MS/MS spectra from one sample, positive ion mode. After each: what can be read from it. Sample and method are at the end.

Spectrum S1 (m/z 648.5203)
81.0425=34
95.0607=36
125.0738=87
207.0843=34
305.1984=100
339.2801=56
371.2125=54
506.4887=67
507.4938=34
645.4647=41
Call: Small ions: 95.0607 C5H7N2+. Formula: undetermined. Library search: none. Retention 430 s.

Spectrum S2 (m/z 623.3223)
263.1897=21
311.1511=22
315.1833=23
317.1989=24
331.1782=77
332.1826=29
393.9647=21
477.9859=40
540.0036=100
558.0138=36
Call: Formula: undetermined. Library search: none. Retention 285 s.

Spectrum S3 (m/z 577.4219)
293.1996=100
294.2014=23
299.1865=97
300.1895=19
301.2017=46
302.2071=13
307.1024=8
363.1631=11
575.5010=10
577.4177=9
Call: Formula: undetermined. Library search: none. Retention 436 s.

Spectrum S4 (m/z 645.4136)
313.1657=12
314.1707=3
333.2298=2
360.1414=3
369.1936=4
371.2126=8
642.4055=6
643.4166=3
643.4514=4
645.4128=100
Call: Formula: undetermined. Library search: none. Retention 406 s.

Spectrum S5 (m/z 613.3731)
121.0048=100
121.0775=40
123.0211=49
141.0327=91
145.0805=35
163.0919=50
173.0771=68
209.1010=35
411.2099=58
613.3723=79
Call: Formula: undetermined. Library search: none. Retention 278 s.

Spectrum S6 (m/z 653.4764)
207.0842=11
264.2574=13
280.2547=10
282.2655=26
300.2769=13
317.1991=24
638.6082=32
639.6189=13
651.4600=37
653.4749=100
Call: Formula: undetermined. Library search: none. Retention 443 s.

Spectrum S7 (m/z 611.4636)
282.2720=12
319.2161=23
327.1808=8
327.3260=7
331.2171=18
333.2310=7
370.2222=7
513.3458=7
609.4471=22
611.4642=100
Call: Candidate ion formulas, none certain: C34H63N2O7+ (score 0.11, explains 60%). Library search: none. Retention 462 s.

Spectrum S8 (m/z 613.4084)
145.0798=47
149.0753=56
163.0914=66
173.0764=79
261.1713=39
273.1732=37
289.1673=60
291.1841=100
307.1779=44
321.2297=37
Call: Formula: undetermined. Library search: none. Retention 330 s.

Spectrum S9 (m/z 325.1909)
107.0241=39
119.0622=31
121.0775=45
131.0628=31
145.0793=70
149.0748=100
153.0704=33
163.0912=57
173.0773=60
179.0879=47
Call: Formula: undetermined. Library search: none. Retention 355 s.

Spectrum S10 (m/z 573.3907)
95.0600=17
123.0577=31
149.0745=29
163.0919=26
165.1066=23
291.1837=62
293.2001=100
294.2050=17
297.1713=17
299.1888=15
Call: Small ions: 95.0600 C5H7N2+. Formula: undetermined. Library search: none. Retention 418 s.

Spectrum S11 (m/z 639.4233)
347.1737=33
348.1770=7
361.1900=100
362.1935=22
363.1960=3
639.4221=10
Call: Candidate ion formulas, none certain: C34H59N2O9+ (score 0.13, explains 93%). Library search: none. Retention 393 s.

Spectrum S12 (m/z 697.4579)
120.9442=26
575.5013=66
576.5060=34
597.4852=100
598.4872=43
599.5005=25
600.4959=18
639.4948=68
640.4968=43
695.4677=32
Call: Formula: undetermined. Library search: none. Retention 497 s.

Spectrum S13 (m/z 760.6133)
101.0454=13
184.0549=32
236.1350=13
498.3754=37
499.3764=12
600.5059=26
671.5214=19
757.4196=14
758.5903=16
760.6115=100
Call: Formula: undetermined. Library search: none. Retention 503 s.

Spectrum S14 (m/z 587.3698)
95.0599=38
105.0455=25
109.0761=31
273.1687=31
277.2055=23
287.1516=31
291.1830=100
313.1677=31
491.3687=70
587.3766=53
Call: Small ions: 109.0761 C6H9N2+, 95.0599 C5H7N2+. Formula: undetermined. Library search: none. Retention 388 s.

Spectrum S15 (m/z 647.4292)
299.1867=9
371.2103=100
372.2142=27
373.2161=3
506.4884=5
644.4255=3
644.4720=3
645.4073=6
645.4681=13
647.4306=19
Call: Candidate ion formulas, none certain: C36H59N2O8+ (score 0.09, explains 67%). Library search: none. Retention 409 s.

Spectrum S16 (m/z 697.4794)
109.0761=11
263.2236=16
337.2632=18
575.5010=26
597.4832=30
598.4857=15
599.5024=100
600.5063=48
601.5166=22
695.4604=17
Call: C39H70O8P+; most likely C39H69O8P as [M+H]+. No structure assigned. Retention 501 s.

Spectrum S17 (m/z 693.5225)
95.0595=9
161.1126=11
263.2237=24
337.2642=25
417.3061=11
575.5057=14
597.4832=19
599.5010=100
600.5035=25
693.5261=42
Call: Small ions: 95.0595 C5H7N2+. Formula: undetermined. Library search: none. Retention 548 s.

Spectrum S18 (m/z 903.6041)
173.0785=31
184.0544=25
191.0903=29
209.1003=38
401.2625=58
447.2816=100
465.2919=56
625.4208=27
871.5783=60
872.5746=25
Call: Neutral losses: CH4O to 871.5783. Formula: undetermined. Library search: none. Retention 363 s.

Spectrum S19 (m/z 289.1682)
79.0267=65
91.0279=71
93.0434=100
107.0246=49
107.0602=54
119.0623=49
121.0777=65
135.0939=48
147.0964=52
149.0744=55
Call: Small ions: 107.0602 C6H7N2+. Formula: undetermined. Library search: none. Retention 368 s.

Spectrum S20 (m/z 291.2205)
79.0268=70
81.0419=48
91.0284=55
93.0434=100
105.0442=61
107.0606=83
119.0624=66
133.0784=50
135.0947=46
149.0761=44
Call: Small ions: 91.0284 C5H3N2+. Formula: undetermined. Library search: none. Retention 370 s.

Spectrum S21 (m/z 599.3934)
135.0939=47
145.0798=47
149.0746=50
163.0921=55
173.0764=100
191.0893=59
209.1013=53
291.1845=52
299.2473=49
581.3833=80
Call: Neutral losses: H2O to 581.3833. Formula: undetermined. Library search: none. Retention 330 s.

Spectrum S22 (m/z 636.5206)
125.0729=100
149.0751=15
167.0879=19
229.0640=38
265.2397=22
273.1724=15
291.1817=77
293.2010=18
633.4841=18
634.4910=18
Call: Formula: undetermined. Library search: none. Retention 418 s.

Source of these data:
Organism: Cantharellus cascadensis
Mass spectrometer: impact HD
Study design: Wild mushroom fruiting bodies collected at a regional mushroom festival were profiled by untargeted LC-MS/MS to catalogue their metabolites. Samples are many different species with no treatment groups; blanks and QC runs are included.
Material: mushroom fruiting body tissue
Setting: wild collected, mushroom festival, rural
Extract: methanol
Data set: Mount Pisgah Mushrooms 2019 Samples
